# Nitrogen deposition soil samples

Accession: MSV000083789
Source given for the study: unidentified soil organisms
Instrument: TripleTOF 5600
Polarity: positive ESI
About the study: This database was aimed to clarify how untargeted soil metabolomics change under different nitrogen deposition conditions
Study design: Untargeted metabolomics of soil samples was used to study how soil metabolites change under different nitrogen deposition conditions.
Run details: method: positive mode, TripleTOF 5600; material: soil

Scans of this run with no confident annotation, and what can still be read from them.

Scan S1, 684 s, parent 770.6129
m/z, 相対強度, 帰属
752.597, 100, 
572.533, 37, 
304.300, 36, C21H38N+
590.548, 35, C38H72NO3+
752.565, 22, 
572.556, 14, 
574.554, 11, C38H72NO2+
287.275, 11, C21H35+
382.330, 10, C23H44NO3+
580.561, 9, 
590.596, 5, 
322.314, 4, C21H40NO+
645.629, 4, 
286.276, 4, C17H36NO2+
717.601, 3, 
290.276, 3, 
352.308, 2, 
683.637, 2, 
681.641, 2, 
133.101, 1, 
286.260, 1, 
135.115, 1, 
Which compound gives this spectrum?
Ion formula C44H84NO9+; adduct and structure open. Likely class: Sphingolipids.

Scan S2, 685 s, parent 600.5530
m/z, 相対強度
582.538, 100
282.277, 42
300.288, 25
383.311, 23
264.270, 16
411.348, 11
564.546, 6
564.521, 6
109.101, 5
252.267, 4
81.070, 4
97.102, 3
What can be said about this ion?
Ion formula C36H74NO5+; adduct and structure open.

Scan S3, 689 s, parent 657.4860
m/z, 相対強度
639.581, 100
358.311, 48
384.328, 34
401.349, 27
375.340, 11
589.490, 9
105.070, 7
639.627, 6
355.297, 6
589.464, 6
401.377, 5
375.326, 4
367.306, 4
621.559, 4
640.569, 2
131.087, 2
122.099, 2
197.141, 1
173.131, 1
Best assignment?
Ion formula C39H70KO5+; adduct and structure open. This ion alone may not settle the call. Much of the strong signal is not assigned to this ion.

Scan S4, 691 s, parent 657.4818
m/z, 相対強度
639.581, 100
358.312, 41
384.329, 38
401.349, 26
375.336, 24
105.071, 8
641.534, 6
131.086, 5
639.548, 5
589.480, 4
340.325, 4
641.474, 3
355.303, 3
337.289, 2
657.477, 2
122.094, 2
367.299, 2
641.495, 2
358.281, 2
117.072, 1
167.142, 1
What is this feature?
Ion formula probably C39H70KO5+. This ion alone may not settle the call. Much of the strong signal is not assigned to this ion.

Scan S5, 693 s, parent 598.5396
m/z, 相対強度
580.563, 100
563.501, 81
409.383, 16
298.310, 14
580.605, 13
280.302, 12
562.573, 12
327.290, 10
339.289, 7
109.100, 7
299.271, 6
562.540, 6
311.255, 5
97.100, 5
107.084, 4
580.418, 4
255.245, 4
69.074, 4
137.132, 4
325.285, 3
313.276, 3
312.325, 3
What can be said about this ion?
Ion formula C36H72NO5+; adduct and structure open.

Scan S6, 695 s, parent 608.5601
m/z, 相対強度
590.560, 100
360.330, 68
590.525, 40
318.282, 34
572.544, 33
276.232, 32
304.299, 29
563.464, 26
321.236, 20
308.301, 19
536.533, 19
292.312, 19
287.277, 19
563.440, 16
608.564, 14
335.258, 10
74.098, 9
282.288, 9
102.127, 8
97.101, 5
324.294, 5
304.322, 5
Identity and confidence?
Ion formula probably C38H74NO4+.

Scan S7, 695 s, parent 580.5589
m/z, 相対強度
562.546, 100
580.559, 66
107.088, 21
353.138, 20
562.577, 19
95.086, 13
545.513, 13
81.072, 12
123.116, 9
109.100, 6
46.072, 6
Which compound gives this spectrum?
Neutral losses: H2O to 562.546. By mass alone: 95.086 C7H11+.

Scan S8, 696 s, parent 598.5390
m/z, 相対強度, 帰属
580.562, 100, 
563.507, 100, C36H67O4+ (H2O + NH3 lost)
311.257, 21, C19H35O3+
562.558, 19, 
325.272, 17, C20H37O3+
299.261, 12, 
339.291, 10, C21H39O3+
313.272, 8, C19H37O3+
409.393, 8, 
327.285, 6, 
327.297, 6, 
280.297, 6, 
109.105, 6, 
580.417, 6, 
298.321, 5, 
255.232, 5, C16H31O2+
163.088, 4, 
431.179, 3, 
341.300, 3, 
95.085, 3, 
55.055, 2, 
97.105, 2, 
Identity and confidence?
Ion formula C36H72NO5+; adduct and structure open.

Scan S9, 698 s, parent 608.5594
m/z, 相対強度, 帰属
590.551, 100, C38H72NO3+ (H2O lost)
304.298, 80, C21H38N+
572.533, 32, 
608.560, 29, C38H74NO4+ precursor
287.269, 13, 
275.275, 13, C20H35+
563.451, 12, 
382.340, 9, 
287.287, 9, 
326.303, 6, C20H40NO2+
322.333, 6, 
308.290, 5, 
286.285, 4, 
318.286, 3, 
286.270, 3, 
83.086, 3, 
102.127, 3, 
71.088, 2, 
590.444, 2, 
360.334, 2, 
324.284, 2, 
Best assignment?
Likely the lipid Cer 38:2;O3 (C38H73NO4, [M+H]+).

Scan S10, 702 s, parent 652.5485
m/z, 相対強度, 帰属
379.283, 100, C23H39O4+
355.283, 58, C21H39O4+
652.557, 42, C39H74NO6+ precursor
575.500, 37, C37H67O4+ (C2H7NO2 lost)
263.235, 9, C18H31O+
634.556, 7, 
635.506, 6, 
245.226, 6, C18H29+
239.241, 5, 
109.100, 4, 
634.590, 3, 
69.073, 3, 
71.085, 3, 
523.447, 3, 
123.119, 3, 
95.086, 3, 
313.273, 3, 
81.072, 3, 
133.101, 2, 
381.295, 2, 
379.327, 2, 
121.101, 2, 
Best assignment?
Ion formula probably C39H74NO6+.

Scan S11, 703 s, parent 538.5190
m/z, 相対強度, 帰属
282.279, 100, C18H36NO+
300.286, 54, 
283.263, 27, C18H35O2+
283.049, 23, 
282.052, 18, 
62.065, 9, 
281.049, 8, 
264.261, 4, 
283.038, 3, 
148.061, 3, 
147.070, 3, 
80.048, 2, 
223.063, 2, 
Best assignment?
Ion formula C34H68NO3+; adduct and structure open. A better scan would help confirm this.

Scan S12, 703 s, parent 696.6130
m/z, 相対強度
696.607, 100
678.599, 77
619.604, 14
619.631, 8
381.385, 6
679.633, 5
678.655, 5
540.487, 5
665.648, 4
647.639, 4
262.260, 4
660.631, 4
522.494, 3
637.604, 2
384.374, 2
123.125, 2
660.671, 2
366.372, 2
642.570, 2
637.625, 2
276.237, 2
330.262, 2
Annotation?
Likely inorganic or metal-containing ion.

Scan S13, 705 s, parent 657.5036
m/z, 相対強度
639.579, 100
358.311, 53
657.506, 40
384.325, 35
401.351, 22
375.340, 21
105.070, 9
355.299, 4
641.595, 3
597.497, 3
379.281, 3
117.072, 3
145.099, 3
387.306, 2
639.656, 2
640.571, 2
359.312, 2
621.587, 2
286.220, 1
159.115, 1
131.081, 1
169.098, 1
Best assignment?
Ion formula probably C39H70NaO6+. This ion alone may not settle the call.

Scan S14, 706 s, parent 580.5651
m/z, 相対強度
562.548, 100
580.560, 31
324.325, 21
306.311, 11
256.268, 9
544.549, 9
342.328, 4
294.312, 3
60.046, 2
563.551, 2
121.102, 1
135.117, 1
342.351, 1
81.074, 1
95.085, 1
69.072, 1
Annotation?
Ion formula C37H74NO3+; adduct and structure open. A better scan would help confirm this.

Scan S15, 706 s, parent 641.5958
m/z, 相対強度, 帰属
386.339, 100, C26H44NO+
641.597, 88, C42H77N2O2+ precursor
358.311, 68, C24H40NO+
375.339, 33, C24H43N2O+
403.370, 19, C26H47N2O+
105.072, 17, C8H9+
623.463, 10, 
363.288, 7, 
122.100, 4, 
602.538, 4, 
557.275, 3, 
563.449, 2, 
557.261, 1, 
Identity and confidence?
Likely formula C42H76N2O2 ([M+H]+, ion C42H77N2O2+).
Possible structures for C42H76N2O2 [M+H]+ (probability): CCCCCCCCCCCCCCCCCC(=O)NCc1cccc(CNC(=O)CCCCCCCCCCCCCCC)c1 (in silico) 0.21; none of these 0.79

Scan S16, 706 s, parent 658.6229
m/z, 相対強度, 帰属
641.594, 100, C42H77N2O2+ (NH3 lost)
386.343, 52, C26H44NO+
358.310, 48, C24H40NO+
375.336, 21, C24H43N2O+
403.366, 18, C26H47N2O+
105.071, 13, C8H9+
640.585, 9, 
385.337, 4, 
359.317, 3, 
642.597, 3, 
401.360, 3, 
122.098, 2, 
642.608, 2, 
387.343, 1, 
384.326, 1, 
376.334, 1, 
385.130, 1, 
266.252, 1, 
Annotation?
Ion formula probably C42H80N3O2+.
Possible structures for C42H76N2O2 [M+NH4]+ (probability): CCCCCCCCCCCCCCCCCC(=O)NCc1cccc(CNC(=O)CCCCCCCCCCCCCCC)c1 (in silico) 0.20; none of these 0.80

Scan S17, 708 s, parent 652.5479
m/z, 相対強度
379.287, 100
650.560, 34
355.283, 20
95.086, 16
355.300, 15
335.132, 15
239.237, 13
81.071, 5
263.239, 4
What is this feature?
Ion formula probably C37H75NNaO6+. This ion alone may not settle the call.

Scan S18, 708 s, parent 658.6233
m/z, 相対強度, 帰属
641.596, 100, C42H77N2O2+ (NH3 lost)
358.311, 46, C24H40NO+
386.342, 46, C26H44NO+
403.368, 20, C26H47N2O+
375.336, 19, C24H43N2O+
105.070, 9, C8H9+
640.576, 2, 
640.608, 2, 
642.597, 2, 
266.249, 2, 
122.096, 1, 
401.353, 1, 
359.313, 1, 
402.354, 1, 
385.322, 1, 
376.342, 1, 
Annotation?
Ion formula probably C42H80N3O2+.
Possible structures for C42H76N2O2 [M+NH4]+ (probability): CCCCCCCCCCCCCCCCCC(=O)NCc1cccc(CNC(=O)CCCCCCCCCCCCCCC)c1 (in silico) 0.20; none of these 0.80

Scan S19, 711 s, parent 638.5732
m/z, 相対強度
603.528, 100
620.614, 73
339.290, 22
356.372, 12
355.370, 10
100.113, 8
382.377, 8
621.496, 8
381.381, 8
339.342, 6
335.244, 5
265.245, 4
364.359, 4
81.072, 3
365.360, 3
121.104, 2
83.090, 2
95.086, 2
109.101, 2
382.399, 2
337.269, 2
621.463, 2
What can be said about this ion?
Ion formula C39H76NO5+; adduct and structure open.

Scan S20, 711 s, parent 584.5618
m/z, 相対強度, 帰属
566.550, 100, C36H72NO3+ (H2O lost)
294.311, 13, 
312.332, 11, 
109.104, 8, 
195.033, 6, 
111.120, 2, 
107.049, 2, 
Best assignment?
Likely the lipid Cer 36:0;O3 (C36H73NO4, [M+H]+).

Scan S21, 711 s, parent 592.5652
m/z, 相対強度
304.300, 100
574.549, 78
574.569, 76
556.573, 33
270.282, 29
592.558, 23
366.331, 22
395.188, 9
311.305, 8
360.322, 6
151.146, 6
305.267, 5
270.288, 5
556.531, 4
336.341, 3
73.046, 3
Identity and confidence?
Ion formula C38H74NO3+; adduct and structure open. A better scan would help confirm this.

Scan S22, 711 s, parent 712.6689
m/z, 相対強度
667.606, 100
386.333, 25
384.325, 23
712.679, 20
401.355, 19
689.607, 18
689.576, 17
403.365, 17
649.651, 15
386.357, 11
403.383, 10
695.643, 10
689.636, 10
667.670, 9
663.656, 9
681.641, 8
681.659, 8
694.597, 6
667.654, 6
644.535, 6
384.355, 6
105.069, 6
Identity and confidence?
Neutral losses: C2H7N to 667.606. Candidate ion formulas, none certain: C46H86N3O2+, score 0.32.
